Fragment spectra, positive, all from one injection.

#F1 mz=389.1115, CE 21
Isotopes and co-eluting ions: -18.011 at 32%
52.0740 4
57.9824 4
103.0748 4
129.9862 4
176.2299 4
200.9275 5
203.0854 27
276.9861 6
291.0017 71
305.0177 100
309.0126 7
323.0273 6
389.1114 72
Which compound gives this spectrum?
Likely metal adduct ion. tR 235 s.

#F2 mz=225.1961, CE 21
100.1120 7 C6H14N+
102.1277 13 C6H16N+
119.9685 2
126.0517 2
145.8784 2
225.1960 100 C13H25N2O+ (precursor)
Best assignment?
Ion C13H25N2O+, likely [M+H]+ of C13H24N2O; structure open. The spectrum may be mixed. tR 236 s.
Ranked candidates for C13H24N2O [M+H]+: Dicyclohexylurea, O=C(NC1CCCCC1)NC1CCCCC1: 0.41; none of these: 0.59

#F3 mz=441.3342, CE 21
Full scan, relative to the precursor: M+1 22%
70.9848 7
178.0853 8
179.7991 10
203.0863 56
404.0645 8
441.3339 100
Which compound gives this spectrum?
Candidate ion formulas, none certain: C23H46N4O2P+, score 0.18. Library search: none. tR 236 s.

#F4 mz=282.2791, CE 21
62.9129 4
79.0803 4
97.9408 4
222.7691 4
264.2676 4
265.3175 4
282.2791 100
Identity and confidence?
Ion formula probably C18H36NO+. This scan alone may not settle the call. tR 236 s.

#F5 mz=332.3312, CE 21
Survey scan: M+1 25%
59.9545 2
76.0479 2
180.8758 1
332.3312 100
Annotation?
Ion formula probably C23H42N+. tR 237 s.

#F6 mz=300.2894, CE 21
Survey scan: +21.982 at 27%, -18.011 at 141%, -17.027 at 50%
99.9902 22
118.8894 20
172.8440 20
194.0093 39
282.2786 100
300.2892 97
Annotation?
Ion C18H38NO2+, likely [M+H]+ of C18H37NO2; structure open. tR 237 s.

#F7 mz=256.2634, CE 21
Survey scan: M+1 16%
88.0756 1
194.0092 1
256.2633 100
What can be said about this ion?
The ion is C16H34NO+. This scan alone may not settle the call. tR 238 s.

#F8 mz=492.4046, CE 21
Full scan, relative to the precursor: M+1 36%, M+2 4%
71.8797 6
76.8870 7
89.0365 7
102.1277 100 C6H16N+
103.9900 8
104.1070 8 C5H14NO+
116.9207 7
158.9635 10
203.0853 36
422.6529 7
492.4052 10 C30H54NO4+ (precursor)
What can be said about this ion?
Tentatively CCCCCCNC(=O)CCC(C)C1CCC2C3C(O)CC4CC(O)CCC4(C)C3CC(O)C12C or a related isomer (C30H53NO4, [M+H]+). tR 238 s.
Ranked candidates for C30H53NO4 [M+H]+: CCCCCCNC(=O)CCC(C)C1CCC2C3C(O)CC4CC(O)CCC4(C)C3CC(O)C12C: 0.24; CCCCCCNC(=O)CCC(C)C1CCC2C3C(O)C(O)C4CC(O)CCC4(C)C3CCC12C (in silico): 0.07; none of these: 0.69

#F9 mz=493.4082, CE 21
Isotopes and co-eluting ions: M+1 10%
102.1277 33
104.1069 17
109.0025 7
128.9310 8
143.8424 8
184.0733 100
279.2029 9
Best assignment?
No confident formula. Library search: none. tR 238 s.

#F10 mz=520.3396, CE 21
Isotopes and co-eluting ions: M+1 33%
94.0655 7 C6H8N+
130.8428 7
131.1473 8
135.0472 8
171.9452 9
184.0732 100 C5H15NO4P+
187.9137 8
202.0657 14
203.0850 50 C16H11+
283.2939 8
463.1205 8
520.3391 60 C26H51NO7P+ (precursor)
Annotation?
A weak lead: LPC 18:2, C26H50NO7P, [M+H]+. tR 238 s.

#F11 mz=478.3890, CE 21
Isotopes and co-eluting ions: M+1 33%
56.9282 14
65.9315 16
68.9203 15
88.1121 100 C5H14N+
306.1748 14
337.2740 35 C21H37O3+
378.8293 18
401.1677 15
Annotation?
Ion formula probably C29H52NO4+. tR 239 s.

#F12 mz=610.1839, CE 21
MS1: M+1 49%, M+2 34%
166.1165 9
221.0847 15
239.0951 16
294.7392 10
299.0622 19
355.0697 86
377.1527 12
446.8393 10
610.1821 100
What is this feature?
Likely siloxane background ion. tR 239 s.

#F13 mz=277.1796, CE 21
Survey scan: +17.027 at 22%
76.8809 4
217.2309 5
220.9649 5
221.1173 7 C13H17O3+ (loss of C4H8)
235.1688 13 C15H23O2+ (loss of C2H2O)
262.1628 4
277.1796 100 C17H25O3+ (precursor)
Which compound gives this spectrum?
Ion formula probably C17H25O3+. tR 239 s.

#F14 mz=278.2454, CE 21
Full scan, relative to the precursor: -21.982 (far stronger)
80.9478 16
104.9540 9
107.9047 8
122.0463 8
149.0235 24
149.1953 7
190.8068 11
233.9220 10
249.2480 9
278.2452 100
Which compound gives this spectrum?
The ion is C16H33NNaO+. Another ion of the same compound would help confirm this. tR 239 s.

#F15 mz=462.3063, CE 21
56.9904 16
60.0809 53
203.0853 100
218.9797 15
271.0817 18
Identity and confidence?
Candidate ion formulas, none certain: C23H44NO8+, score 0.31. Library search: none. tR 239 s.

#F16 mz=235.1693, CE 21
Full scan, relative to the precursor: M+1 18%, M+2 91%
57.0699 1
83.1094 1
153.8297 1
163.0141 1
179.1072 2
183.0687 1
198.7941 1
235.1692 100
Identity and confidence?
Tentatively 3,5-Ditert-butyl-4-hydroxybenzaldehyde, CC(C)(C)c1cc(C=O)cc(C(C)(C)C)c1O or a related isomer (C15H22O2, [M+H]+). tR 240 s.

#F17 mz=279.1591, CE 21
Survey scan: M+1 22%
54.9040 8
57.0699 10 C4H9+
71.0216 7
71.0854 8 C5H11+
80.9478 21
149.0233 100 C8H5O3+
167.0339 23 C8H7O4+
203.0851 47
279.1593 13 C16H23O4+ (precursor)
Which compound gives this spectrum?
Tentatively MEHP, CCCCC(CC)COC(=O)c1ccccc1C(=O)O (C16H22O4, [M+H]+). tR 240 s.
Ranked candidates for C16H22O4 [M+H]+: MEHP, CCCCC(CC)COC(=O)c1ccccc1C(=O)O: 0.63; Octyl hydrogen phthalate, CCCCCCCCOC(=O)c1ccccc1C(=O)O: 0.04; none of these: 0.33

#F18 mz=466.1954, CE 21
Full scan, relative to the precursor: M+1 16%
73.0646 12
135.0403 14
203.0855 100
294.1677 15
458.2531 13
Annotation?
Candidate ion formulas, none certain: C18H33N3O9P+, score 0.28. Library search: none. tR 240 s.

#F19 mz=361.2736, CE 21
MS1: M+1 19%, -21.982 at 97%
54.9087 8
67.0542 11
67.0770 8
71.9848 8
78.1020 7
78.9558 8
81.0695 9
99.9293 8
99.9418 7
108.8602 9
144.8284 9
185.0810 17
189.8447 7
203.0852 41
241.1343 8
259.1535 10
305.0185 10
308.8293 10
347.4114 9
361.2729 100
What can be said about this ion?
No confident formula. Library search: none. tR 240 s.

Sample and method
Sample origin: Homo sapiens; human cytomegalovirus
MS platform: Thermo Orbitrap Exploris 240
Preparation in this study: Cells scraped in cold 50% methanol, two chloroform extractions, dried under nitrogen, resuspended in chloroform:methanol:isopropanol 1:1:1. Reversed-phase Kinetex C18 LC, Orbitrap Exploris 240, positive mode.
Time: 72 hours post infection
Treatment: HCMV infection with vehicle (water)
Material: cultured primary fibroblast cells
Method: positive mode, reversed phase C18
Strain: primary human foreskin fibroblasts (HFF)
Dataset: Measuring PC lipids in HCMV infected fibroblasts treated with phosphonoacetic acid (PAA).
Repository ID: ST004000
